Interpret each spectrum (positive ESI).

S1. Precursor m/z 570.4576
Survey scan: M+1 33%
strong (>30%): 89.0594 [C4H9O2+] 133.0862 [C6H13O3+] 177.1123 [C8H17O4+]
medium (5-30%): 83.9235 276.7508
ID: C29H64NO9+; most likely C29H60O9 as [M+NH4]+. No structure assigned. Estimated probability 0.70. Elutes at 8.3 min. Collision energy 30.

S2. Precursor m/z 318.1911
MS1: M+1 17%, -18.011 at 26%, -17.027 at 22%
strong (>30%): 99.0442 [C5H7O2+] 97.0649 [C6H9O+] 101.0594 [C5H9O2+] 113.0596 [C6H9O2+] 115.0761 [C6H11O2+]
medium (5-30%): 214.8671
ID: C15H28NO6+; most likely C15H24O6 as [M+NH4]+. No structure assigned. Estimated probability 0.87. Elutes at 8.3 min. Collision energy 30.

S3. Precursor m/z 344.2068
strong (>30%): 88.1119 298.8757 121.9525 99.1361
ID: Ion formula probably C17H30NO6+. This ion alone may not settle the call. Much of the strong signal is not assigned to this ion. The spectrum may be mixed. Elutes at 8.3 min. Collision energy 30.

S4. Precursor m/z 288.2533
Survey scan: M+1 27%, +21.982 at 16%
strong (>30%): 106.0859 [C4H12NO2+] 88.0756 [C4H10NO+]
medium (5-30%): 113.0589 [C6H9O2+] 80.1086 101.0414
ID: C16H34NO3+; most likely C16H33NO3 as [M+H]+. No structure assigned. Estimated probability 0.88. Elutes at 8.3 min. Collision energy 30.
Possible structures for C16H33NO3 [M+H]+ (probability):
Lauryl diethanolamide, CCCCCCCCCCCC(=O)N(CCO)CCO: 32%
other: 68%

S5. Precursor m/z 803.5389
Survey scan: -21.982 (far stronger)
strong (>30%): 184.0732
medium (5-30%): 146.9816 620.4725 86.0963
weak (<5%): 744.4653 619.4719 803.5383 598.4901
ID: The ion is C44H78NNaO8P+. What was isolated is the M+1 isotope of that ion. Estimated probability 0.97. Elutes at 8.3 min. Collision energy 30.

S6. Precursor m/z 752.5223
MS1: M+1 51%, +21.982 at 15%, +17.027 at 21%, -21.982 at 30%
strong (>30%): 583.4720 [C38H63O4+] 299.2584 [C18H35O3+] 170.0576 [C4H13NO4P+] 184.0730 [C5H15NO4P+]
medium (5-30%): 623.5038 [C41H67O4+] 93.0696 [C7H9+] 95.0854 [C7H11+] 91.0539 [C7H7+] 339.2884 [C21H39O3+] 123.1172 [C9H15+]
ID: Tentatively PE-NMe2(15:0/20:5(5Z,8Z,11Z,14Z,17Z)), CCC=CCC=CCC=CCC=CCC=CCCCC(=O)OC(COC(=O)CCCCCCCCCCCCCC)COP(=O)(O)OCCN(C)C or a related isomer (C42H74NO8P, [M+H]+). Estimated probability 0.52. Elutes at 8.3 min. Collision energy 30.
Possible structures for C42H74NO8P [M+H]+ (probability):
PE-NMe2(20:5(5Z,8Z,11Z,14Z,17Z)/15:0), CCC=CCC=CCC=CCC=CCC=CCCCC(=O)OCC(COP(=O)(O)OCCN(C)C)OC(=O)CCCCCCCCCCCCCC: 14%
PE-NMe2(15:0/20:5(5Z,8Z,11Z,14Z,17Z)), CCC=CCC=CCC=CCC=CCC=CCCCC(=O)OC(COC(=O)CCCCCCCCCCCCCC)COP(=O)(O)OCCN(C)C: 11%
other: 75%

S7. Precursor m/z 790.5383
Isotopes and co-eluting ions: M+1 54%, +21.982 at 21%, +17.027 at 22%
strong (>30%): 621.4872 [C41H65O4+] 337.2731 [C21H37O3+] 170.0576 [C4H13NO4P+] 184.0732 [C5H15NO4P+]
medium (5-30%): 95.0854 [C7H11+] 93.0697 [C7H9+] 119.0852 [C9H11+] 133.1008 [C10H13+] 109.1013 [C8H13+] 117.0699 [C9H9+]
ID: C45H77NO8P+; most likely C45H76NO8P as [M+H]+. No structure assigned. Estimated probability 1.00. Elutes at 8.3 min. Collision energy 30.
Possible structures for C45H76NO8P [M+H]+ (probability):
CCC=CCC=CCC=CCC=CCC=CCCCC(=O)OC(COC(=O)CCCCCCCC=CCC=CCCCCC)COP(=O)(O)OCCN(C)C: 22%
CCC=CCC=CCC=CCC=CCC=CCCCC(=O)OCC(COP(=O)(O)OCCN(C)C)OC(=O)CCCCCCCC=CCC=CCCCCC: 17%
other: 61%

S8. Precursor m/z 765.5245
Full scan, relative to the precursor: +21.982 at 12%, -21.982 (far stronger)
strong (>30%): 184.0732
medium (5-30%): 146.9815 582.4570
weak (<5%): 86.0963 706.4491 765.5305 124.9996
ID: The ion is C41H76NNaO8P+. What was isolated is the M+1 isotope of that ion. Estimated probability 0.91. Elutes at 8.3 min. Collision energy 30.

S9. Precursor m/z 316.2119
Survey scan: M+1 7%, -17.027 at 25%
strong (>30%): 316.2122 [C16H30NO5+ precursor] 111.0442 [C6H7O2+] 88.1126 [C5H14N+] 221.1167 [C13H17O3+ loss of C3H13NO2]
ID: Ion formula probably C16H30NO5+. Estimated probability 0.74. Elutes at 8.3 min. Collision energy 30.

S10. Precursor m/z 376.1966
strong (>30%): 88.1122 113.0592 [C6H9O2+] 157.0859 [C8H13O3+] 99.0442 [C5H7O2+] 151.1608
ID: Ion formula probably C17H30NO8+. A better scan would help confirm this. Estimated probability 0.84. The spectrum may be mixed. Elutes at 8.3 min. Collision energy 30.

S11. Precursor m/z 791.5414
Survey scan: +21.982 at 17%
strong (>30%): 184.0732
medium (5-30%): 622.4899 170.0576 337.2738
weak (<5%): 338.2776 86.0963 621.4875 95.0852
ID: Tentatively CCC=CCC=CCC=CCCCCCCCC(=O)OCC(COP(=O)(O)OCCN(C)C)OC(=O)CCCC=CCC=CCC=CCC=CCCCCC or a related isomer (C45H76NO8P, [M+H]+). Class: Glycerophospholipids. What was isolated is the M+1 isotope of that ion. Estimated probability 0.52. Elutes at 8.4 min. Collision energy 30.

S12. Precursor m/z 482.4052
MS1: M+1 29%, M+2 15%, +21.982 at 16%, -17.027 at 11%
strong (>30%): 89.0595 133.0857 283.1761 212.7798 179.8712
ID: C25H56NO7+; most likely C25H52O7 as [M+NH4]+. No structure assigned. Class: Organooxygen compounds. A better scan would help confirm this. Estimated probability 0.87. Elutes at 8.3 min. Collision energy 30.
Possible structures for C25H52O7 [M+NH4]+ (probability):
CCCCCCCCCCCCCOCCOCCOCCOCCOCCOCCO: 25%
CCCCCCCCCCCC(C)OCCOCCOCCOCCOCCOCCO (in silico): 5%
other: 70%

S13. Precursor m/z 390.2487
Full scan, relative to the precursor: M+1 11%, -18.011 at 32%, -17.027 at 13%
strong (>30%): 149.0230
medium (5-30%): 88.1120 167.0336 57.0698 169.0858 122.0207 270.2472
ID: By mass alone: 169.0858 C9H13O3+, 88.1120 C5H14N+, 57.0698 C4H9+. Elutes at 8.3 min. Collision energy 30.

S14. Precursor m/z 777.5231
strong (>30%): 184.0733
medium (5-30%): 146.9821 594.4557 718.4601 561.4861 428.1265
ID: The ion is C42H76NNaO8P+. Class: Glycerophospholipids. What was isolated is the M+1 isotope of that ion. Estimated probability 0.91. The spectrum may be mixed. Elutes at 8.3 min. Collision energy 30.

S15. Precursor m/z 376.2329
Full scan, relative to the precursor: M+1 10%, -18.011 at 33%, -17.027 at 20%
strong (>30%): 99.0443 [C5H7O2+] 97.0647 [C6H9O+] 88.1116 [C5H14N+] 123.0813 121.1025 80.0302 117.9382
ID: Ion formula probably C18H34NO7+. A better scan would help confirm this. Estimated probability 0.89. Elutes at 8.3 min. Collision energy 30.

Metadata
Acquired on: Thermo Orbitrap ID-X Tribrid
Run details: run type: pooled QC; method: positive mode lipidomics, C18; chromatography: Reversed phase; Thermo Accucore Vanquish C18+ UHPLC (100 x 2.1mm, 1.5um); material: Worms
Data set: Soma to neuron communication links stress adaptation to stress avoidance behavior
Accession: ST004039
